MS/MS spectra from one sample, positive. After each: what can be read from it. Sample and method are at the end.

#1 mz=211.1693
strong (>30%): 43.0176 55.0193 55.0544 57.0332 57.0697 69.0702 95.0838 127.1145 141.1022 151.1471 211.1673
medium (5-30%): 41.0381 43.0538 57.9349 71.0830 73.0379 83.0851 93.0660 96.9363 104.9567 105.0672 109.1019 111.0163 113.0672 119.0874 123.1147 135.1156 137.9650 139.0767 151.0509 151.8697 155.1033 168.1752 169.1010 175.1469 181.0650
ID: Composition C13H23O2+; not identified further. RT 9.3 min.

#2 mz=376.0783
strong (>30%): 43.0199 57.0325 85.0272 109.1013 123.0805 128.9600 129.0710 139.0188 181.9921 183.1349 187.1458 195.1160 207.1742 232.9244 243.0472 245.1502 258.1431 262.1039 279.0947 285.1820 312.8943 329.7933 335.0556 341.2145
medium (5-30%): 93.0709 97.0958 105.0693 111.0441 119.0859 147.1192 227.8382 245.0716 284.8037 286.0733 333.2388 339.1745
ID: Small ions: 119.0859 C9H11+, 109.1013 C8H13+, 105.0693 C8H9+, 93.0709 C7H9+, 57.0325 C3H5O+. RT 9.4 min.

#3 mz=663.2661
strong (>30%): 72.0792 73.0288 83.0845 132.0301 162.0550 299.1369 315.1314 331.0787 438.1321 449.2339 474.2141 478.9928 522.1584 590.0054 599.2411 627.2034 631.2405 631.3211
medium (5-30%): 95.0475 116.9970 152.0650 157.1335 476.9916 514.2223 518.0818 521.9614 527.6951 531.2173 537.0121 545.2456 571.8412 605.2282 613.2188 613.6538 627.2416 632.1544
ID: Precursor loses CH4O to 631.2405, 2 H2O to 627.2416. Small ions: 83.0845 C6H11+, 73.0288 C3H5O2+. RT 9.4 min.

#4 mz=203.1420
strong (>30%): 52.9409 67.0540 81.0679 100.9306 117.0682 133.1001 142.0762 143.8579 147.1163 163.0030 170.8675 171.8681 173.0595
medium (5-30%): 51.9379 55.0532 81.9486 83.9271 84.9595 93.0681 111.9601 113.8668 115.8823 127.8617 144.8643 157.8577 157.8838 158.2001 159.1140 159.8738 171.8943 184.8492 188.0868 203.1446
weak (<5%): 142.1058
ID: Small ions: 147.1163 C11H15+, 67.0540 C5H7+, 55.0532 C4H7+. RT 9.4 min.

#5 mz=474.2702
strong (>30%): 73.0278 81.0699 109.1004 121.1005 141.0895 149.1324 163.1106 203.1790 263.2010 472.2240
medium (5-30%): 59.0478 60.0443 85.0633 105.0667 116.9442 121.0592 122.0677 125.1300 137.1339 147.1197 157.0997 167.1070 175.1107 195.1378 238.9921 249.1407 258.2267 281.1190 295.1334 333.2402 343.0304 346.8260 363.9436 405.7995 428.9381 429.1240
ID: Small ions: 149.1324 C11H17+, 121.1005 C9H13+, 81.0699 C6H9+, 73.0278 C3H5O2+, 60.0443 C2H6NO+. RT 9.4 min.

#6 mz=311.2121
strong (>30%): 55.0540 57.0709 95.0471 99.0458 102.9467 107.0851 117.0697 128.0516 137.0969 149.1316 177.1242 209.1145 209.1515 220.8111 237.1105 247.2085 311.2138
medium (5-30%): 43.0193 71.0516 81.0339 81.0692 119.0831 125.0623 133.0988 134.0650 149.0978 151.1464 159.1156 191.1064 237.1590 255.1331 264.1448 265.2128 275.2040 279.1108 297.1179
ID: Small ions: 137.0969 C9H13O+, 117.0697 C9H9+, 107.0851 C8H11+, 81.0692 C6H9+, 81.0339 C5H5O+, 57.0709 C4H9+, 55.0540 C4H7+. RT 9.4 min.

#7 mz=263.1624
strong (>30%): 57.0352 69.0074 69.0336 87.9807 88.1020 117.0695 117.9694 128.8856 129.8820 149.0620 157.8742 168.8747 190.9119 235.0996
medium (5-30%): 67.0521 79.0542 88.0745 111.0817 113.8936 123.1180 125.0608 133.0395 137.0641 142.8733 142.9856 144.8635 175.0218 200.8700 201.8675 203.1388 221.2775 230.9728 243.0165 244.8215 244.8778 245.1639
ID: Small ions: 117.0695 C9H9+, 88.0745 C4H10NO+, 79.0542 C6H7+. RT 9.4 min.

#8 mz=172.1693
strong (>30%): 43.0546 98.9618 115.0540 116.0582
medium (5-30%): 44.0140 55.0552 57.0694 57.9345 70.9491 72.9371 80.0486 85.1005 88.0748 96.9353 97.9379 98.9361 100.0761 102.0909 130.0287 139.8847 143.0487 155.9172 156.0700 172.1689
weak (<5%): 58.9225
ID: Best ion formula, uncertain: C10H22NO+. Some main peaks are unassigned, so the spectrum may be mixed. RT 9.5 min.

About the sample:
Organism or sample type: Homo sapiens
MS platform: 6545 Q-TOF LC/MS
This injection: dose: 5 uL injection; method: reversed-phase LC
Study: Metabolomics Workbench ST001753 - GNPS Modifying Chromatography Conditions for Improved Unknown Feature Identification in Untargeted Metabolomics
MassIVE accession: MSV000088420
